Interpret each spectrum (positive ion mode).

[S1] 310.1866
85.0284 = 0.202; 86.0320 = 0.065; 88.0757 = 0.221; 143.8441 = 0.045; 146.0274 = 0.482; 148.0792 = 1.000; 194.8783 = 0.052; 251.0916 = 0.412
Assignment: Fragments with one fitting formula: 88.0757 C4H10NO+, 85.0284 C4H5O2+. No formula scored well. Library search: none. It comes off at 5.6 min. Collision energy 30.

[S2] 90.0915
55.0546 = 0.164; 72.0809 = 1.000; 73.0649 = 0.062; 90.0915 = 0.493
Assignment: Likely Dimethylethanolamine, CN(C)CCO (C4H11NO, [M+H]+). It comes off at 6.1 min. Collision energy 30.
Assigned peaks: 55.0546: C4H7+ | 72.0809: C4H10N+ | 73.0649: C4H9O+ | 90.0915: precursor
Possible structures for C4H11NO [M+H]+ (probability): 0.76 Dimethylethanolamine, CN(C)CCO | 0.24 something else

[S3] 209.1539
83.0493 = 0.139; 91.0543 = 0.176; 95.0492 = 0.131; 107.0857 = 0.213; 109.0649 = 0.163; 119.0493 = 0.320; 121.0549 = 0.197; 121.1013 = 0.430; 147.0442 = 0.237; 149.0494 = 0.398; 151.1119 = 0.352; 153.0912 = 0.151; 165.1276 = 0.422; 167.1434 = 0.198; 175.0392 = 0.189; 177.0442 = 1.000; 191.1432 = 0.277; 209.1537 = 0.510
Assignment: C13H21O2+; most likely C13H20O2 as [M+H]+. No structure assigned. It comes off at 5.8 min. Collision energy 30.
Assigned peaks: 83.0493: C5H7O+ | 91.0543: C7H7+ | 95.0492: C6H7O+ | 107.0857: C8H11+ | 109.0649: C7H9O+ | 121.1013: C9H13+ | 151.1119: C10H15O+ | 153.0912: C9H13O2+ | 165.1276: C11H17O+ | 167.1434: C11H19O+ | 191.1432: C13H19O+ | 209.1537: precursor
Possible structures for C13H20O2 [M+H]+ (probability): 0.08 3,5,5-trimethyl-4-(3-oxobutyl)cyclohex-2-en-1-one, CC(=O)CCC1C(C)=CC(=O)CC1(C)C | 0.03 CC(=O)C=CC12OC1(C)CCCC2(C)C | 0.89 something else

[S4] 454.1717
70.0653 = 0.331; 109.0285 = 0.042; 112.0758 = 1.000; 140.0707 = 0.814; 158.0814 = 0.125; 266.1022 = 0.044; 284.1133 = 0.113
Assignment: C21H28NO10+; most likely C21H27NO10 as [M+H]+. No structure assigned. It comes off at 5.2 min. Collision energy 30.
Assigned peaks: 70.0653: C4H8N+ | 109.0285: C6H5O2+ | 112.0758: C6H10NO+ | 140.0707: C7H10NO2+ | 158.0814: C7H12NO3+ | 266.1022: C13H16NO5+ | 284.1133: C13H18NO6+

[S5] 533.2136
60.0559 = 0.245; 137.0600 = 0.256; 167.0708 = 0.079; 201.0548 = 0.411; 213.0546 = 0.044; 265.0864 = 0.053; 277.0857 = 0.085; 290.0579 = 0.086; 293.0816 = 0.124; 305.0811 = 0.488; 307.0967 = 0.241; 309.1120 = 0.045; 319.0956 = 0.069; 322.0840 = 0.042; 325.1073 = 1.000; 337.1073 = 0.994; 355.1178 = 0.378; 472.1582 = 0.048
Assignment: Fragments with one fitting formula: 167.0708 C9H11O3+, 137.0600 C8H9O2+. No formula scored well. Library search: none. It comes off at 6.2 min. Collision energy 30.

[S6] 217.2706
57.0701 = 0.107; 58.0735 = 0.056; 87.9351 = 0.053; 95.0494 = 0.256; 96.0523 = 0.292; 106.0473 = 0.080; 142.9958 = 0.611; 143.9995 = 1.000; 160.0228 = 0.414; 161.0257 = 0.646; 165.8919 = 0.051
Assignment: No formula scored well. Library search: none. It comes off at 6.3 min. Collision energy 30.

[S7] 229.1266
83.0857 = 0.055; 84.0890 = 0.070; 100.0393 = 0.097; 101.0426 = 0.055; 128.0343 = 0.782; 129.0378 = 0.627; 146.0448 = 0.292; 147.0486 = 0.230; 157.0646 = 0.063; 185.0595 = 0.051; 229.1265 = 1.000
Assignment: Composition C11H18NO4+; not identified further. The selected precursor is its M+1 isotope peak. It comes off at 4.1 min. Collision energy 30.

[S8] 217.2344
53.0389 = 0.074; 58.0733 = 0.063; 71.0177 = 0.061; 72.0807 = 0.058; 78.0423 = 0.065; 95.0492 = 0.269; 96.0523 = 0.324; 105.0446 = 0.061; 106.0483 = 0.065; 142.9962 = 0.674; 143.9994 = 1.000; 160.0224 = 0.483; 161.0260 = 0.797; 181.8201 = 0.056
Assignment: No formula scored well. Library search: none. It comes off at 6.2 min. Collision energy 30.

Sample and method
Organism: Arabidopsis thaliana
Instrument: Thermo Q Exactive HF hybrid Orbitrap
Material: plant tissue
Method: HILIC amide, positive mode
Data set: Arabidopsis Nit1 knockout metabolomics
